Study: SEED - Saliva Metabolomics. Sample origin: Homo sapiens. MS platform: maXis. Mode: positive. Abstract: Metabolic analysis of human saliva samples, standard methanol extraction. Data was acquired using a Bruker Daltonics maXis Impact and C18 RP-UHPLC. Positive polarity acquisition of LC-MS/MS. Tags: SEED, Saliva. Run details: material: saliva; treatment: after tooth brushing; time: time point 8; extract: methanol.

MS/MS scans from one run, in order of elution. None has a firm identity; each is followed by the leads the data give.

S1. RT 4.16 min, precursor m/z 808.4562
86.0974	23	C5H12N+
120.0819	46	C8H10N+
199.0739	21
199.1828	12	C11H23N2O+
217.0854	29
227.1780	14
233.1678	28
261.1633	56	C20H21+
312.1598	96
313.1628	17
330.1714	100
331.1735	17
348.1961	28
374.2485	24
390.2081	12
398.2349	13
431.2357	16
443.2660	23
449.2456	35
459.2303	37
460.2320	11
461.2820	20
477.2408	75
478.2438	20
545.3058	16
562.3312	34
563.3348	12
572.3152	38
573.3191	13
590.3257	76
591.3288	30
675.4173	12
685.4028	18	C33H57N4O11+
703.4114	48	C33H59N4O12+
704.4152	21
808.4555	25
Interpretation: Tentative composition C38H62N7O12+. This scan alone may not settle the call.

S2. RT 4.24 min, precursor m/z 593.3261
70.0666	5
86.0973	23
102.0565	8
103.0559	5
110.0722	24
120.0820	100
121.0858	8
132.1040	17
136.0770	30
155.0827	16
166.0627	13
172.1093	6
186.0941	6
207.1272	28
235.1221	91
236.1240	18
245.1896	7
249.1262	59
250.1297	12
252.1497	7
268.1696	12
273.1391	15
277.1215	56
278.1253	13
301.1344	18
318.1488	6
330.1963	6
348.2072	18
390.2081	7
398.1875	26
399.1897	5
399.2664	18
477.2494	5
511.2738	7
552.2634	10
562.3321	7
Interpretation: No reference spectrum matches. No formula scored well. Small ions: 102.0565 C4H8NO2+, 86.0973 C5H12N+.

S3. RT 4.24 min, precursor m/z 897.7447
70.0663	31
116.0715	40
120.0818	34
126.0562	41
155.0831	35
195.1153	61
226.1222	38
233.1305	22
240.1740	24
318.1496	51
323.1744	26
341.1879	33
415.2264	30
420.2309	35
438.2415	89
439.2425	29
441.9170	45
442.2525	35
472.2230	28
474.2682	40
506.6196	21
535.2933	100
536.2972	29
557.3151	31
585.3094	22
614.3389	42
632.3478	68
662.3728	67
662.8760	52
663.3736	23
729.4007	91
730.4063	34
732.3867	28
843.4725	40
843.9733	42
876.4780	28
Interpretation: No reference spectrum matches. No formula scored well. Small ions: 116.0715 C5H10NO2+, 70.0663 C4H8N+.

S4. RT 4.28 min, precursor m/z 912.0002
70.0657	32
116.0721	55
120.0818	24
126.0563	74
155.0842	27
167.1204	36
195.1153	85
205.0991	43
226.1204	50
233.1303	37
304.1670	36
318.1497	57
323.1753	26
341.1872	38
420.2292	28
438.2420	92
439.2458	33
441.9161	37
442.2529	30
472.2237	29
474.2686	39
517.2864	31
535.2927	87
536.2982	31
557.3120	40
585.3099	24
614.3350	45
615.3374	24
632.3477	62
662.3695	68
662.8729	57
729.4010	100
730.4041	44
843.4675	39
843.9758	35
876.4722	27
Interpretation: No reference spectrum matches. No formula scored well. Small ions: 116.0721 C5H10NO2+, 70.0657 C4H8N+.

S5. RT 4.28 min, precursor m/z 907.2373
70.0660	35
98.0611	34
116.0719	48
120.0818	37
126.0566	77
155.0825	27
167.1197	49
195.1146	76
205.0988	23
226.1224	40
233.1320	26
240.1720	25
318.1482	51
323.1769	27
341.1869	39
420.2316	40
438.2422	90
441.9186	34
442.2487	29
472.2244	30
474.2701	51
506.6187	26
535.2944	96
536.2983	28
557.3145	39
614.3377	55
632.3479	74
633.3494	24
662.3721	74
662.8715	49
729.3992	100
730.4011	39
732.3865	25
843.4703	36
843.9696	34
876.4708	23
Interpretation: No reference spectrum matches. No formula scored well. Small ions: 167.1197 C9H15N2O+, 126.0566 C6H8NO2+, 116.0719 C5H10NO2+, 70.0660 C4H8N+.

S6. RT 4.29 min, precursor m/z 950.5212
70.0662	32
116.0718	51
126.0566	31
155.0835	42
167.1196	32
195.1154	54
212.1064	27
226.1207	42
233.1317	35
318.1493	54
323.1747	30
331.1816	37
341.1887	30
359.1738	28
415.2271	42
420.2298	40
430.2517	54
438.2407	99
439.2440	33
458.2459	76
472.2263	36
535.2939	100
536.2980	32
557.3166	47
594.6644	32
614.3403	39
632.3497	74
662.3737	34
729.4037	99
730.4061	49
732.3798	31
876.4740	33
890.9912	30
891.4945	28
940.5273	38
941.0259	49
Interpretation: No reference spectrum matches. No formula scored well. Small ions: 167.1196 C9H15N2O+, 126.0566 C6H8NO2+, 116.0718 C5H10NO2+, 70.0662 C4H8N+.

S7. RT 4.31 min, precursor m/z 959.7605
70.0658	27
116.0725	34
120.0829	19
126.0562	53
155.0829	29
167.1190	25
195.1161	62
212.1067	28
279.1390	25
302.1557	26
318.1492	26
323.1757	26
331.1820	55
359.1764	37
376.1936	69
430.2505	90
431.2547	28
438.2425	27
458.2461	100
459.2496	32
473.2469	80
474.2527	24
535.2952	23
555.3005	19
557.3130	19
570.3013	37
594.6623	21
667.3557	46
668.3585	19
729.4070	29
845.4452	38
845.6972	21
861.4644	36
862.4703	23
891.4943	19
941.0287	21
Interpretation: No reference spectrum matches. No formula scored well. Small ions: 116.0725 C5H10NO2+, 70.0658 C4H8N+.

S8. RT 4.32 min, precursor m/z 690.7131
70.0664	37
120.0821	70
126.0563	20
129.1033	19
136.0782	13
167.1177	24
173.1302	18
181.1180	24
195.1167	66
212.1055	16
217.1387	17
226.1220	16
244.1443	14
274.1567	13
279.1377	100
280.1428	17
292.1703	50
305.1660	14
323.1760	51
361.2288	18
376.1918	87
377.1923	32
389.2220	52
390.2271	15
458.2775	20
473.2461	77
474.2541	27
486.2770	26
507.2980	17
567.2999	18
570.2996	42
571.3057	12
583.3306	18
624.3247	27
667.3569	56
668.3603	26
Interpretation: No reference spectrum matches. No formula scored well. Small ions: 70.0664 C4H8N+.
